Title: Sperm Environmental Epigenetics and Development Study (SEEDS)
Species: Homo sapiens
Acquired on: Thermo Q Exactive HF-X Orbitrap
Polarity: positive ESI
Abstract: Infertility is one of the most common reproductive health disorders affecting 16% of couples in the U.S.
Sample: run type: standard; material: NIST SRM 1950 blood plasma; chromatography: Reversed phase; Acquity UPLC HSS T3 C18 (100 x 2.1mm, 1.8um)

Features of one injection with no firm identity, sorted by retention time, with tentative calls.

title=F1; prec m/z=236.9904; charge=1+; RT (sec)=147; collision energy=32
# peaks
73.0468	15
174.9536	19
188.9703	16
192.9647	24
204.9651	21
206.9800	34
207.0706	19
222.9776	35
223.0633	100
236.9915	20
Reads as inorganic or metal-containing ion. The spectrum may be mixed.

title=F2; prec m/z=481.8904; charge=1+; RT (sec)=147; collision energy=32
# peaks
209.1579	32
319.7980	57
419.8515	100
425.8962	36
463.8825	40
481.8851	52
Reads as inorganic or metal-containing ion.

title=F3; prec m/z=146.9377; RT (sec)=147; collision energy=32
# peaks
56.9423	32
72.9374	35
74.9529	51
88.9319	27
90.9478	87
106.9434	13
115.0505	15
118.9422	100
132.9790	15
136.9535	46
Reads as inorganic or metal-containing ion. The spectrum may be mixed.

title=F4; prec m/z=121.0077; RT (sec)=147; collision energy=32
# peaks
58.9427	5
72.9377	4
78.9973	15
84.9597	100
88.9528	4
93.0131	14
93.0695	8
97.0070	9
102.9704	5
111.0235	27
Likely calcium adduct ion: CaC4H5N2+. This scan alone may not settle the call. The spectrum may be mixed.

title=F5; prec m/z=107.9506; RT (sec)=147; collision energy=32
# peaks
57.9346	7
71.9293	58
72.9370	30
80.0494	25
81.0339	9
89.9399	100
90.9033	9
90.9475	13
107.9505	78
Reads as inorganic or metal-containing ion.

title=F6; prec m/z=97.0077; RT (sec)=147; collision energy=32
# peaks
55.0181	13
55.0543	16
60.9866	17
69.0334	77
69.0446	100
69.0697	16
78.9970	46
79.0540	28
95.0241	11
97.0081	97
Mass differences fit H2O to 78.9970. Formula: undetermined. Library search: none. The spectrum may be mixed.

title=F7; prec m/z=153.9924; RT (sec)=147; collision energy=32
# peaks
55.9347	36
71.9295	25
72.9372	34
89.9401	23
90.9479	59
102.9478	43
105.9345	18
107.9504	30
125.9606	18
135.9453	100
Reads as inorganic or metal-containing ion. The spectrum may be mixed.

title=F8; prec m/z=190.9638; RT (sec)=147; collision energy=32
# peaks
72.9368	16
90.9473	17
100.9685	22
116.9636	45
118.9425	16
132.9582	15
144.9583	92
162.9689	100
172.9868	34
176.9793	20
Reads as inorganic or metal-containing ion.
